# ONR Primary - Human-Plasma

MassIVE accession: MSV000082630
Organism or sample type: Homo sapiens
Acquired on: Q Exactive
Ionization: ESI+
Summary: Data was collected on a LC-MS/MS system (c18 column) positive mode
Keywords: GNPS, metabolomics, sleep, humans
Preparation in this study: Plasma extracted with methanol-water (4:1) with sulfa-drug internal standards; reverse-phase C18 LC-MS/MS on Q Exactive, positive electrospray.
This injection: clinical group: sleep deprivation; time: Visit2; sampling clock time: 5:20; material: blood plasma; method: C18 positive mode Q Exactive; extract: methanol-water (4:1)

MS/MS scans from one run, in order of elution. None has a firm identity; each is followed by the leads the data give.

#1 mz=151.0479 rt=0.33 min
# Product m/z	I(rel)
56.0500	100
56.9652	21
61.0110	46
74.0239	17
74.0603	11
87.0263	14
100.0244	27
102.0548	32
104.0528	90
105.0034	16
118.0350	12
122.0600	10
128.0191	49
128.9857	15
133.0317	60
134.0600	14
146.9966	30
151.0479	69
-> Ion formula C5H8N2NaO2+; adduct and structure open. Another ion of the same compound would help confirm this.

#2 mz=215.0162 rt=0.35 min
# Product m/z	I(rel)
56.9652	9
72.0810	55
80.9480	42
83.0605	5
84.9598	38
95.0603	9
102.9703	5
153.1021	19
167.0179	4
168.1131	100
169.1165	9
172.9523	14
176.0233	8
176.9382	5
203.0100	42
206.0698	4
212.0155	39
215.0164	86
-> Formula: undetermined. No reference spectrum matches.

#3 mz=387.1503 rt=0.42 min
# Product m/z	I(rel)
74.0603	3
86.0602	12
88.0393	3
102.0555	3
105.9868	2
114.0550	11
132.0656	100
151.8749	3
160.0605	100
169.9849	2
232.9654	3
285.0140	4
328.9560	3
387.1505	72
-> Low-mass fragments fit 160.0605 C6H10NO4+, 132.0656 C5H10NO3+, 114.0550 C5H8NO2+, 86.0602 C4H8NO+. Candidate ion formulas, none certain: C15H23N4O8+ 0.12. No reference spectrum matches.

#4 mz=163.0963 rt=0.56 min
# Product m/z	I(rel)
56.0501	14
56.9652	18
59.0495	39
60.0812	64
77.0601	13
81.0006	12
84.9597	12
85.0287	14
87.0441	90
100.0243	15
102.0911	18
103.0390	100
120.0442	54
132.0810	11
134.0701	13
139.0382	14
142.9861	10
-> C7H15O4+; most likely C7H14O4 as [M+H]+. No structure assigned. Estimated probability 0.86.
Peak formulas, by exact mass: 59.0495 C3H7O+; 77.0601 C3H9O2+ loss of C4H6O2; 85.0287 C4H5O2+ loss of C3H10O2; 87.0441 C4H7O2+ loss of C3H8O2; 103.0390 C4H7O3+ loss of C3H8O
Chance of each structure for C7H14O4 [M+H]+: [(2S)-2-hydroxypropyl] (3R)-3-hydroxybutanoate, CC(O)COC(=O)CC(C)O, p=0.22; CC(O)CC(=O)OCCCO (in silico), p=0.10; something else, p=0.68

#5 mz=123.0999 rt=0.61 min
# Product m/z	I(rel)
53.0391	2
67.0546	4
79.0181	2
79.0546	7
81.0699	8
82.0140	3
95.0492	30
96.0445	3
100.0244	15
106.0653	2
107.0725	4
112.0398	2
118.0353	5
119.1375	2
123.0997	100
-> Formula: undetermined. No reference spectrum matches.

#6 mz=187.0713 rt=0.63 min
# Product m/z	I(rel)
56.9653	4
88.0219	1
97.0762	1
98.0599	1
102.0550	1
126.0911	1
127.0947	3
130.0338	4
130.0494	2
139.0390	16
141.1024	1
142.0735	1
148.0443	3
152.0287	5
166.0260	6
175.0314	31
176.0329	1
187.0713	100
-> Ion formula C7H11N2O4+; adduct and structure open. Another ion of the same compound would help confirm this.

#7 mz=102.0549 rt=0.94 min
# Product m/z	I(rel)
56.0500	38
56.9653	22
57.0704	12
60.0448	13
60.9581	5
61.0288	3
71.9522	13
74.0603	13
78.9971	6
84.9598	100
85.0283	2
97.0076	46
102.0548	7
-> Ion formula probably C4H8NO2+. May be an in-source fragment. Much of the strong signal is not assigned to this ion.

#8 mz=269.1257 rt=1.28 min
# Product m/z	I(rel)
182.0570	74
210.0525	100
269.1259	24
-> [M+Na]+ of C14H18N2O2, probably Hypaphorine, C[N+](C)(C)C(Cc1c[nH]c2ccccc12)C(=O)O. Estimated probability 0.81.
Peak formulas, by exact mass: 182.0570 C10H9NNaO+ loss of C4H9NO; 210.0525 C11H9NNaO2+ loss of C3H9N; 269.1259 C14H18N2NaO2+ (precursor)
Chance of each structure: Hypaphorine, C[N+](C)(C)C(Cc1c[nH]c2ccccc12)C(=O)O as [M+Na]+, p=0.81; 3-(1H-indol-3-yl)-2-(propylamino)propanoic acid, CCCNC(Cc1c[nH]c2ccccc12)C(=O)O as [M+Na]+, p=0.07; something else, p=0.12

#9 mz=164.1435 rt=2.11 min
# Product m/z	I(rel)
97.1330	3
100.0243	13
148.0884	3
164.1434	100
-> Ion formula probably C11H18N+.

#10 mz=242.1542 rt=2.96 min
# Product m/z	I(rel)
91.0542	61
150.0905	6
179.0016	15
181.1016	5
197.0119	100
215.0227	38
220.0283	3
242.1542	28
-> Ion formula C16H20NO+; adduct and structure open. Much of the strong signal is not assigned to this ion.

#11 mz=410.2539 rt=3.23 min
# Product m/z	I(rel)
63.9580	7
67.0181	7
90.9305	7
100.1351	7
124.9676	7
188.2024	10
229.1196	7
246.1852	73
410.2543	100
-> Ion formula probably C22H36NO6+. A better scan would help confirm this. Estimated probability 0.77.
Peak formulas, by exact mass: 67.0181 C4H3O+; 246.1852 C16H24NO+; 410.2543 C22H36NO6+ (precursor)

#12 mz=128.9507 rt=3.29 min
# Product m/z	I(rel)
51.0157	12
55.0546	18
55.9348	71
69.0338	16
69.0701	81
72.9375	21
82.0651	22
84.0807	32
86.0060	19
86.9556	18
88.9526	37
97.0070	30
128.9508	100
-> Likely iron adduct ion: FeC2H3NO2+. A better scan would help confirm this. Estimated probability 0.95.

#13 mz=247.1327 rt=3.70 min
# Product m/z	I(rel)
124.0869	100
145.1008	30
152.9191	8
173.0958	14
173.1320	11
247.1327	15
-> Ion formula probably C15H19O3+.

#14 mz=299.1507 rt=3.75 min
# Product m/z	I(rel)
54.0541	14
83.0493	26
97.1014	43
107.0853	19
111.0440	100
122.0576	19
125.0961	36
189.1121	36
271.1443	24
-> Low-mass fragments fit 125.0961 C8H13O+, 111.0440 C6H7O2+, 107.0853 C8H11+, 97.1014 C7H13+, 83.0493 C5H7O+. Formula: undetermined. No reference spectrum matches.

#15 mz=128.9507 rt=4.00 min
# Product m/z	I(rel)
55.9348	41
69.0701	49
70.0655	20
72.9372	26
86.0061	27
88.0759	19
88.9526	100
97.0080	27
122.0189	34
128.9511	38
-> Reads as inorganic or metal-containing ion. A better scan would help confirm this. Estimated probability 0.78.
